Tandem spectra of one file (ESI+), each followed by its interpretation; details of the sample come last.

{"Spectrum": 1, "ParentMz": 190.0497, "Charge": "1+", "mass_to_charge": [149.0233,190.0497], "intensity": [1000,39], "ann": ["C8H5O3+","C10H8NO3+ precursor"]}
Call: Ion formula probably C10H8NO3+. tR 727 s.

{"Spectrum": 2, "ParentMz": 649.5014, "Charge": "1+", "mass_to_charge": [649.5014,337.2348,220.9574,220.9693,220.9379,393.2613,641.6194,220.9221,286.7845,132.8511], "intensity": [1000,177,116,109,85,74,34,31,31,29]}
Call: Reads as inorganic or metal-containing ion. tR 836 s.

{"Spectrum": 3, "ParentMz": 735.5717, "Charge": "1+", "mass_to_charge": [482.4567,500.4672,220.9309,284.2948,266.2847,220.9583,220.9682,220.9476,60.0450,216.1959], "intensity": [1000,530,244,181,162,126,119,89,58,56], "ann": ["C30H60NO3+","C30H62NO4+","","C18H38NO+","C18H36N+","","","","C2H6NO+","C12H26NO2+"]}
Call: Ion formula probably C39H79N2O10+. Another ion of the same compound would help confirm this. tR 781 s.

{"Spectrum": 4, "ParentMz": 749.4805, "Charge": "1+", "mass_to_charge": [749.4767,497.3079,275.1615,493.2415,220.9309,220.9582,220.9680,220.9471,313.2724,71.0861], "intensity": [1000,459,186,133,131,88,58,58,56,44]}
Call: Small ions: 71.0861 C5H11+. Formula: undetermined. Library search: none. tR 732 s.

{"Spectrum": 5, "ParentMz": 528.3891, "Charge": "1+", "mass_to_charge": [183.1016,165.0910,220.9324,109.1015,220.9585,220.9682,155.1068,220.9478,95.0860,74.0971], "intensity": [1000,213,209,120,103,91,90,85,83,70], "ann": ["C10H15O3+","C10H13O2+","","C8H13+","","","C9H15O2+","","C7H11+",""]}
Call: C29H54NO7+; most likely C29H50O7 as [M+NH4]+. No structure assigned. tR 699 s.

{"Spectrum": 6, "ParentMz": 339.2528, "Charge": "1+", "mass_to_charge": [321.2422,289.2159,216.2753,339.2511,289.1792,165.1275,307.2256,261.2216,95.0859,81.0705], "intensity": [1000,761,409,311,185,176,153,150,142,121], "ann": ["C20H33O3+","C19H29O2+","","C20H35O4+ precursor","","C11H17O+","","C18H29O+","C7H11+","C6H9+"]}
Call: C20H35O4+; most likely C20H34O4 as [M+H]+. No structure assigned. tR 574 s.

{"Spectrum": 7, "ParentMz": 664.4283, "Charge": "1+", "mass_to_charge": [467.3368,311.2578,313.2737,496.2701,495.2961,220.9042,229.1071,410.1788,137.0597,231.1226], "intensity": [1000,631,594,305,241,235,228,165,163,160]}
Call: Formula: undetermined. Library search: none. tR 647 s.

{"Spectrum": 8, "ParentMz": 339.2892, "Charge": "1+", "mass_to_charge": [339.2894,214.8905,307.2265,214.9038,95.0859,83.0861,325.2373,81.0704,97.1017,109.1014], "intensity": [1000,474,468,223,223,218,214,186,170,166], "ann": ["C21H39O3+ precursor","","","","C7H11+","C6H11+","","C6H9+","C7H13+","C8H13+"]}
Call: The ion is C21H39O3+. tR 642 s.

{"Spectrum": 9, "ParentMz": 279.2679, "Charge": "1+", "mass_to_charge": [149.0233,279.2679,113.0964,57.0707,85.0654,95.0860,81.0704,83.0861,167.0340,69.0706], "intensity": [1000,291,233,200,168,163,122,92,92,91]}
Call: The ion is C19H35O+. A better scan would help confirm this. tR 723 s.

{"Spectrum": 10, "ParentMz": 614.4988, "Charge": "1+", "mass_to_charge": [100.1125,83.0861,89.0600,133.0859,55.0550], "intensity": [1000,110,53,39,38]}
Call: Ion formula probably C32H70NO9+. The selected precursor is its M+2 isotope peak. tR 741 s.

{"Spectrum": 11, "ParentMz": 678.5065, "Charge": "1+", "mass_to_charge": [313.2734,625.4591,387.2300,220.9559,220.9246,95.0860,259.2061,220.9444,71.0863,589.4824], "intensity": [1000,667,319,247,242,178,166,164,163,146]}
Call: Ion formula probably C36H70NO10+. The selected precursor is its M+2 isotope peak. tR 827 s.

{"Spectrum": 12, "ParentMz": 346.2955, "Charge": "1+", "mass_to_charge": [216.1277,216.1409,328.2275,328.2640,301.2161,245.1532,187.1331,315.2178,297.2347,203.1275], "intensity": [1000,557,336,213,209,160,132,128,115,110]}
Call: Ion formula probably C19H40NO4+. A better scan would help confirm this. tR 625 s.

{"Spectrum": 13, "ParentMz": 692.4573, "Charge": "1+", "mass_to_charge": [495.3680,239.1277,257.1382,137.0961,313.2735,95.0860,109.1015,119.0857,165.0910,155.1065], "intensity": [1000,600,468,383,285,228,153,97,79,72], "ann": ["C29H51O6+","C13H19O4+","C13H21O5+","C9H13O+","C19H37O3+","C7H11+","C8H13+","C9H11+","C10H13O2+","C9H15O2+"]}
Call: C35H66NO12+; most likely C35H62O12 as [M+NH4]+. No structure assigned. tR 675 s.

{"Spectrum": 14, "ParentMz": 554.4778, "Charge": "1+", "mass_to_charge": [251.2005,283.2267,113.0964,155.1068,125.0963,233.1897,301.6803,95.0859,85.1017,205.1950], "intensity": [1000,648,268,263,179,118,106,83,82,81], "ann": ["C16H27O2+","C17H31O3+","C7H13O+","C9H15O2+","C8H13O+","C16H25O+","","C7H11+","C6H13+","C15H25+"]}
Call: C33H64NO5+; most likely C33H60O5 as [M+NH4]+. No structure assigned. tR 849 s.

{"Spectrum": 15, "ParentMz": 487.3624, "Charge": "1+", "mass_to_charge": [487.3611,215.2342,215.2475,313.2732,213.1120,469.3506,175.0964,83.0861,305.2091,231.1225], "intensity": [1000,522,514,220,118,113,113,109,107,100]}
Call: Ion formula probably C27H51O7+. Another ion of the same compound would help confirm this. tR 657 s.

{"Spectrum": 16, "ParentMz": 734.4681, "Charge": "1+", "mass_to_charge": [572.4150,196.1331,221.2294,214.1436,313.2730,334.1872,316.1761,282.2797,554.4052,95.0861], "intensity": [1000,457,448,383,337,171,137,95,85,77], "ann": ["C31H58NO8+","C11H18NO2+","","C11H20NO3+","","C15H28NO7+","C15H26NO6+","C18H36NO+","C31H56NO7+","C7H11+"]}
Call: C37H68NO13+; most likely C37H67NO13 as [M+H]+. No structure assigned. tR 577 s.

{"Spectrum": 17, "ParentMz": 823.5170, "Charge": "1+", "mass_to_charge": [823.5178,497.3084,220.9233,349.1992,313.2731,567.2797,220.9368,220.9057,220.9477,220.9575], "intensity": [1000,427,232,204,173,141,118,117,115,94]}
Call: Formula: undetermined. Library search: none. tR 723 s.

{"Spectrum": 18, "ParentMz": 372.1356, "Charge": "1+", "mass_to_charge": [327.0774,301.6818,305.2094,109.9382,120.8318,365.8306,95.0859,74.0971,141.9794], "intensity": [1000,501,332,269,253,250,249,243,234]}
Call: Neutral losses: C2H7N to 327.0774. Small ions: 95.0859 C7H11+. Formula: undetermined. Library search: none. tR 588 s.

{"Spectrum": 19, "ParentMz": 319.2241, "Charge": "1+", "mass_to_charge": [319.2246,220.9066,81.0704,89.0603,73.0291,220.9318,109.1014,121.1014,151.0963,107.0858], "intensity": [1000,79,42,35,34,30,28,28,28,27], "ann": ["C18H32NaO3+ precursor","","C6H9+","","C3H5O2+","","C8H13+","C9H13+","","C8H11+"]}
Call: The ion is C18H32NaO3+. Another ion of the same compound would help confirm this. tR 638 s.

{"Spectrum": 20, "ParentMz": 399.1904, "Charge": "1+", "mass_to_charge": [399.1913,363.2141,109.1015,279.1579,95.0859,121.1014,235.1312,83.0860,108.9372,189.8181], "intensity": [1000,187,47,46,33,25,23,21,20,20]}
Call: Neutral losses: HCl to 363.2141. Small ions: 121.1014 C9H13+, 109.1015 C8H13+, 95.0859 C7H11+, 83.0860 C6H11+. Ranked ion formulas (unconfirmed): C25H32ClS+ 0.12. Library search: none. tR 581 s.

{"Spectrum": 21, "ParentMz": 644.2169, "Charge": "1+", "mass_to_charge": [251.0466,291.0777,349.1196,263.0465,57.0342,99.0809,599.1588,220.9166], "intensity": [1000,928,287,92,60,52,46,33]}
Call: Small ions: 99.0809 C6H11O+. Formula: undetermined. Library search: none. tR 614 s.

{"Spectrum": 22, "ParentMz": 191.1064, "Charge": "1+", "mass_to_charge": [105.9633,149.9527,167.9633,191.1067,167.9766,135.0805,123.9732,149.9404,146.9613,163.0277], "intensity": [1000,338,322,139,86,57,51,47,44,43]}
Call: Ion formula probably C12H15O2+. Some main peaks are unassigned, so the spectrum may be mixed. tR 957 s.

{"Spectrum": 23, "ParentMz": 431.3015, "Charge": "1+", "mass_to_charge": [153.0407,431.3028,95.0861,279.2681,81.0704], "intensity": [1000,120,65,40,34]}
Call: Small ions: 95.0861 C7H11+. Ranked ion formulas (unconfirmed): C24H39N4O3+ 0.41. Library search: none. tR 622 s.

{"Spectrum": 24, "ParentMz": 727.4239, "Charge": "1+", "mass_to_charge": [727.4231,525.3036,443.1898,220.8982,220.9174,220.9307,220.9413,85.0292,497.3084,313.2749], "intensity": [1000,322,156,121,112,105,83,59,53,50], "ann": ["C36H64NaO13+ precursor","C26H46NaO9+","C19H32NaO10+","","","","CHO13+","C4H5O2+","C25H46NaO8+","C19H37O3+"]}
Call: C36H64NaO13+; most likely C36H64O13 as [M+Na]+. No structure assigned. Another ion of the same compound would help confirm this. tR 639 s.

{"Spectrum": 25, "ParentMz": 285.2421, "Charge": "1+", "mass_to_charge": [271.2265,127.1119,57.0706,109.1015,95.0860,217.1950,83.0861,81.0705,97.1016,235.2054], "intensity": [1000,877,838,613,524,505,355,354,346,323], "ann": ["C16H31O3+","C8H15O+","C4H9+","C8H13+","C7H11+","C16H25+","C6H11+","C6H9+","C7H13+","C16H27O+"]}
Call: C17H33O3+; most likely C17H32O3 as [M+H]+. No structure assigned. tR 652 s.
Ranked candidates for C17H32O3 [M+H]+: 10% methyl 12-oxohexadecanoate, CCCCC(=O)CCCCCCCCCCC(=O)OC; 3% methyl 11-oxohexadecanoate, CCCCCC(=O)CCCCCCCCCC(=O)OC; 87% none of these

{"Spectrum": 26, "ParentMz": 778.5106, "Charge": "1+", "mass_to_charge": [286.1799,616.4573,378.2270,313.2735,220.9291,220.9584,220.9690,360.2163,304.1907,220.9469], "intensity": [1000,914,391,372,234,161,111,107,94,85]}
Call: Formula: undetermined. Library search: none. tR 720 s.

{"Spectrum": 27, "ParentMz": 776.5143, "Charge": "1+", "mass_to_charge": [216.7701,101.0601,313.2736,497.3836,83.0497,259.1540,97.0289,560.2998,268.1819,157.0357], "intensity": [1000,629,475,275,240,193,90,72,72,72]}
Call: Small ions: 101.0601 C5H9O2+, 97.0289 C5H5O2+, 83.0497 C5H7O+. Formula: undetermined. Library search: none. tR 713 s.

{"Spectrum": 28, "ParentMz": 333.2036, "Charge": "1+", "mass_to_charge": [333.2033,216.0445,165.0547,95.0858,81.0704,133.1010,93.0703,315.1916,107.0857,121.1013], "intensity": [1000,190,165,39,32,29,28,24,23,21], "ann": ["C18H30NaO4+ precursor","","C9H9O3+","C7H11+","C6H9+","C10H13+","C7H9+","","C8H11+","C9H13+"]}
Call: Ion formula probably C18H30NaO4+. This spectrum alone may not be enough to confirm it. tR 578 s.

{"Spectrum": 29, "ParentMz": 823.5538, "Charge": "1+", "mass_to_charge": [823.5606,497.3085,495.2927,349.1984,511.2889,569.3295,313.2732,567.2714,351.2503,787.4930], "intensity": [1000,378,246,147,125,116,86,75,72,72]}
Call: Formula: undetermined. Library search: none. tR 746 s.

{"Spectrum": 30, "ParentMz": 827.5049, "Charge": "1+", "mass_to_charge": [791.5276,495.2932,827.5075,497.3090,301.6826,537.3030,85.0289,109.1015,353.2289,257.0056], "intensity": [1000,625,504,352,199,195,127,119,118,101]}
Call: Small ions: 109.1015 C8H13+, 85.0289 C4H5O2+. Formula: undetermined. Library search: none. tR 755 s.

{"Spectrum": 31, "ParentMz": 355.2473, "Charge": "1+", "mass_to_charge": [216.2595,291.1952,323.2213,305.2471,95.0860,263.2006,337.2734,117.0550,81.0706,113.0964], "intensity": [1000,924,645,430,418,358,334,322,300,226], "ann": ["","C18H27O3+","C19H31O4+","","C7H11+","C17H27O2+","","C5H9O3+","C6H9+","C7H13O+"]}
Call: C20H35O5+; most likely C20H34O5 as [M+H]+. No structure assigned. A better scan would help confirm this. tR 638 s.

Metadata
Source given for the study: environmental samples
Preparation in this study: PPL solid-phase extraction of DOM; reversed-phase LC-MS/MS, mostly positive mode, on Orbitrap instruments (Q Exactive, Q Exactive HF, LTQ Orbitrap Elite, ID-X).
Material: algae extract
Method: laboratory 8
Extract: PPL solid-phase extraction
Title: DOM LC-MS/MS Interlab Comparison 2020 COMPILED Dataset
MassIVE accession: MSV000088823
